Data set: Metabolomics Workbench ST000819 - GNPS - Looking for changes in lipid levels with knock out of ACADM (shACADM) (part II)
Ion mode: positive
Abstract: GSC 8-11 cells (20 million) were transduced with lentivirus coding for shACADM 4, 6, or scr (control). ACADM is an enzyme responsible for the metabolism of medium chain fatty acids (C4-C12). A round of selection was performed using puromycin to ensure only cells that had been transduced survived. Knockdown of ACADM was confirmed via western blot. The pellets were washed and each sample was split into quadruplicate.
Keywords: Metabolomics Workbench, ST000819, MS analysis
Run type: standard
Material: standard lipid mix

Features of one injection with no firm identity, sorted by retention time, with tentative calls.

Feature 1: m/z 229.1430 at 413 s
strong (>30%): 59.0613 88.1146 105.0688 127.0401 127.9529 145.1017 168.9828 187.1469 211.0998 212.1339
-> No annotation.

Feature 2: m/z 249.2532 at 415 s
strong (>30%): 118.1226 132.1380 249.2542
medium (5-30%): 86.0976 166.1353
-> By mass alone: 132.1380 C7H18NO+, 118.1226 C6H16NO+.

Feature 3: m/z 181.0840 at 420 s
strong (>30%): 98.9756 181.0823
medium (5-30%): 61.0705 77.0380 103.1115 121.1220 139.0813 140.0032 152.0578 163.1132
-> By mass alone: 77.0380 C6H5+.

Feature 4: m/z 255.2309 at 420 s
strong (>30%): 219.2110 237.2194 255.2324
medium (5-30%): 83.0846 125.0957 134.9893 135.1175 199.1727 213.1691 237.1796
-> Composition C16H31O2+; not identified further.

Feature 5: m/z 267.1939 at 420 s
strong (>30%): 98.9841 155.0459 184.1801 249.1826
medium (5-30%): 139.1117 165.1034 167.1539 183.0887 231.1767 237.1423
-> Neutral losses: H2O to 249.1826. By mass alone: 139.1117 C9H15O+.

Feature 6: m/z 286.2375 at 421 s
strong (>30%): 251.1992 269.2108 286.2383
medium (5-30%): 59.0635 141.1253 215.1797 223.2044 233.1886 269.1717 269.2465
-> Ion formula probably C16H32NO3+.
Peak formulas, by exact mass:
- 215.1797 = C16H23+ (loss of H9NO3)
- 223.2044 = C15H27O+ (loss of CH5NO2)
- 233.1886 = C16H25O+ (loss of 2 H2O + NH3)
- 251.1992 = C16H27O2+ (loss of H2O + NH3)
- 269.2108 = C16H29O3+ (loss of NH3)
- 286.2383 = C16H32NO3+ (precursor)

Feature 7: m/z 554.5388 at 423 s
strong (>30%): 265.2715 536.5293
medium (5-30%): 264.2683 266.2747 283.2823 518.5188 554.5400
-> Neutral losses: H2O to 536.5293, 2 H2O to 518.5188.

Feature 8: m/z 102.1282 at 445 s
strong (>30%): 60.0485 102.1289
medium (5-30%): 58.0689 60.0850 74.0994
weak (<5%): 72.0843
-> Ion formula probably C6H16N+. Much of the strong signal is not assigned to this ion.

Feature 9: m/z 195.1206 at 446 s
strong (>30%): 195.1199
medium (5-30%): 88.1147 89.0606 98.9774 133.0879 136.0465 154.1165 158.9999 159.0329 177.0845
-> Neutral losses: C3H9N to 136.0465.

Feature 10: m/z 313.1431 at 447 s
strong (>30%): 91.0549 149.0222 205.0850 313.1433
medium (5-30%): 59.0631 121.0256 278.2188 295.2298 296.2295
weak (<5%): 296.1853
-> Ion formula probably C19H21O4+. This spectrum alone may not be enough to confirm it.
Peak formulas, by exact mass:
- 91.0549 = C7H7+
- 149.0222 = C8H5O3+
- 205.0850 = C12H13O3+
- 313.1433 = C19H21O4+ (precursor)
Possible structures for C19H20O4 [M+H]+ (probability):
- 0.48 Benzyl butyl phthalate, CCCCOC(=O)c1ccccc1C(=O)OCc1ccccc1
- 0.52 other

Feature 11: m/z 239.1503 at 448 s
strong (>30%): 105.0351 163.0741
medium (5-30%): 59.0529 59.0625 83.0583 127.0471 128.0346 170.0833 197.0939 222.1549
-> Unknown.

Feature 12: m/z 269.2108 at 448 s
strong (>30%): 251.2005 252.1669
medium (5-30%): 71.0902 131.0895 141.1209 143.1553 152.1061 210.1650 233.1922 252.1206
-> Neutral losses: H2O to 251.2005.

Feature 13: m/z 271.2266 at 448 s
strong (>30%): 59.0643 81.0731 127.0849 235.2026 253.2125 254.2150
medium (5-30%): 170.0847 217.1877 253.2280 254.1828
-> No annotation.

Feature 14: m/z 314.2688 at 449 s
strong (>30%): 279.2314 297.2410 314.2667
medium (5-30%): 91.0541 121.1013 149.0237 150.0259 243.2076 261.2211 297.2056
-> Ion C18H36NO3+, likely [M+NH4]+ of C18H32O3; structure open.
Peak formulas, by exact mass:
- 91.0541 = C7H7+
- 121.1013 = C9H13+
- 261.2211 = C18H29O+ (loss of 2 H2O + NH3)
- 279.2314 = C18H31O2+ (loss of H2O + NH3)
- 297.2410 = C18H33O3+ (loss of NH3)
- 314.2667 = C18H36NO3+ (precursor)

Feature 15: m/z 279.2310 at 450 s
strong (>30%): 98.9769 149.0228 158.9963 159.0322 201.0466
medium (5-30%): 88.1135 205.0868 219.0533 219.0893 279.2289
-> Ion formula probably C18H31O2+. Possibly formed in the source. Much of the strong signal is not assigned to this ion.

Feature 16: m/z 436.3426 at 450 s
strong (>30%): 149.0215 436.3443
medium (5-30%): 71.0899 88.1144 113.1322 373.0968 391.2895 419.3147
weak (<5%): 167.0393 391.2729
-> Ion formula probably C26H46NO4+. This spectrum alone may not be enough to confirm it.

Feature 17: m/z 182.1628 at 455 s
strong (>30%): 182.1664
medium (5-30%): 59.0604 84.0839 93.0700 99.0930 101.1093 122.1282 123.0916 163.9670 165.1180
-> By mass alone: 59.0604 C2H7N2+.

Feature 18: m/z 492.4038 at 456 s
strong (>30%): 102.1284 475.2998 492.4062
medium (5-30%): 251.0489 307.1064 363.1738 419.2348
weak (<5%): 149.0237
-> Ion formula probably C30H54NO4+. This spectrum alone may not be enough to confirm it.
Peak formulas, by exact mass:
- 149.0237 = C8H5O3+
- 492.4062 = C30H54NO4+ (precursor)

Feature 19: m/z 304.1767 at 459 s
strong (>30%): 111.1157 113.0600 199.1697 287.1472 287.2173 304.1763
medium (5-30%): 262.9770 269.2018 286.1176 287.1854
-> Ion formula probably C14H26NO6+. This spectrum alone may not be enough to confirm it.
Peak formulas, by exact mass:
- 113.0600 = C6H9O2+
- 199.1697 = C12H23O2+
- 287.1472 = C14H23O6+ (loss of NH3)
- 304.1763 = C14H26NO6+ (precursor)

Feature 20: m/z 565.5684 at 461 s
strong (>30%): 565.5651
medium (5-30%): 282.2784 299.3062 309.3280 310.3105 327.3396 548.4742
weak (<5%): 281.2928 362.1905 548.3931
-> [M+H]+ of C36H72N2O2; probably N-[2-(hexadecanoylamino)ethyl]octadecanamide, CCCCCCCCCCCCCCCCCC(=O)NCCNC(=O)CCCCCCCCCCCCCCC or a near isomer.
Peak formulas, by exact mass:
- 282.2784 = C18H36NO+
- 299.3062 = C18H39N2O+
- 310.3105 = C20H40NO+
- 565.5651 = C36H73N2O2+ (precursor)
Possible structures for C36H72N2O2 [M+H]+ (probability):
- 0.71 N-[2-(hexadecanoylamino)ethyl]octadecanamide, CCCCCCCCCCCCCCCCCC(=O)NCCNC(=O)CCCCCCCCCCCCCCC
- 0.29 other

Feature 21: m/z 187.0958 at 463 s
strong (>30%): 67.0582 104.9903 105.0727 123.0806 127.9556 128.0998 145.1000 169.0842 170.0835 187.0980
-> Ion C9H15O4+, likely [M+H]+ of C9H14O4; structure open. Much of the strong signal is not assigned to this ion.

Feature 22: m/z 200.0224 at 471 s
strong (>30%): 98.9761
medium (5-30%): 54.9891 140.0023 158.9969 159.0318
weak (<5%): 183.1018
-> Probably not a sample metabolite as such: calcium adduct ion, CaC6H10NO4+.

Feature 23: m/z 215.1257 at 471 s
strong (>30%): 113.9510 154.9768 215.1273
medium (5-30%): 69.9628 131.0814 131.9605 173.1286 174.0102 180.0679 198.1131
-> No annotation.

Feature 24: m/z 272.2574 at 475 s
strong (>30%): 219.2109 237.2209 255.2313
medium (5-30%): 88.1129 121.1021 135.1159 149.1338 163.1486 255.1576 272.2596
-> Neutral losses: NH3 to 255.2313, H2O + NH3 to 237.2209. Formula candidates: C16H34NO2+, score 0.95. The first would be C16H33NO2 as [M+H]+. If C16H34NO2+: main product ions: 255.2313 C16H31O2+, 237.2209 C16H29O+, 219.2109 C16H27+, 135.1159 C10H15+, 88.1129 C5H14N+. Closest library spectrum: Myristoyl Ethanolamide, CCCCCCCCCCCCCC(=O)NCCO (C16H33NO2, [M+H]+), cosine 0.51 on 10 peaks; too weak to name it.

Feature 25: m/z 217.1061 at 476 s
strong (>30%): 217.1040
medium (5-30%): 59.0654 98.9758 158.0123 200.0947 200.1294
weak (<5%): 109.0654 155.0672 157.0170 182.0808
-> By mass alone: 109.0654 C7H9O+.

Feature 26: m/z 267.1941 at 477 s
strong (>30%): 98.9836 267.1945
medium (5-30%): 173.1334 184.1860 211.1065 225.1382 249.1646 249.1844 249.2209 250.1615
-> Neutral losses: H2O to 249.1844.

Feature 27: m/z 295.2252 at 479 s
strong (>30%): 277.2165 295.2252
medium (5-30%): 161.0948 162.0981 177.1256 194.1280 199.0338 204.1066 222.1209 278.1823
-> Unknown.

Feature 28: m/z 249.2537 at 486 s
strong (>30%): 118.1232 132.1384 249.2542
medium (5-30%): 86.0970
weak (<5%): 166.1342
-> By mass alone: 132.1384 C7H18NO+, 118.1232 C6H16NO+.

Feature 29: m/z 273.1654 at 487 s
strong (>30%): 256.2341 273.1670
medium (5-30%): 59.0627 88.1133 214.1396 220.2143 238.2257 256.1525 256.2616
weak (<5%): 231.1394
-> Not annotated.

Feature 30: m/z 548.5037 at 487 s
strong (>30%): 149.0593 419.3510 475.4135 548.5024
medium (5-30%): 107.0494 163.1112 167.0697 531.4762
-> [M+NH4]+ of C35H62O3; probably Irganox 1076, CCCCCCCCCCCCCCCCCCOC(=O)CCc1cc(C(C)(C)C)c(O)c(C(C)(C)C)c1 or a near isomer. Class: Fatty Acyls.
Peak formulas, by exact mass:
- 107.0494 = C7H7O+
- 149.0593 = C9H9O2+
- 163.1112 = C11H15O+
- 167.0697 = C9H11O3+
- 419.3510 = C27H47O3+
- 475.4135 = C31H55O3+ (loss of C4H11N)
- 531.4762 = C35H63O3+ (loss of NH3)
- 548.5024 = C35H66NO3+ (precursor)
Possible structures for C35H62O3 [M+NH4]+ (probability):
- 0.39 Irganox 1076, CCCCCCCCCCCCCCCCCCOC(=O)CCc1cc(C(C)(C)C)c(O)c(C(C)(C)C)c1
- 0.03 octadecyl 3-(2,3-ditert-butyl-4-hydroxyphenyl)propanoate, CCCCCCCCCCCCCCCCCCOC(=O)CCc1ccc(O)c(C(C)(C)C)c1C(C)(C)C
- 0.58 other

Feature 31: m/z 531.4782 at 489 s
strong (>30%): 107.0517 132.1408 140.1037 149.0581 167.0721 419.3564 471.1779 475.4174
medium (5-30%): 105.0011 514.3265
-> Ion formula probably C35H63O3+. This ion alone may not settle the call.

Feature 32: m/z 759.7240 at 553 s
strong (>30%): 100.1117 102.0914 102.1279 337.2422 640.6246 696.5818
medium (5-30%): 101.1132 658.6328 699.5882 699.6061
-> By mass alone: 102.1279 C6H16N+, 102.0914 C5H12NO+, 100.1117 C6H14N+.

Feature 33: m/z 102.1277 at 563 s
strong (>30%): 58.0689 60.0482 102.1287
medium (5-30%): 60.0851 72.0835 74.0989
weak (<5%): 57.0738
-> Ion formula probably C6H16N+. Much of the strong signal is not assigned to this ion.

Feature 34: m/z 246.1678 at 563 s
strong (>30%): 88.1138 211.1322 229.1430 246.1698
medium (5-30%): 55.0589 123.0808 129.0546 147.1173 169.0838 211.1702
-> No confident match or formula.
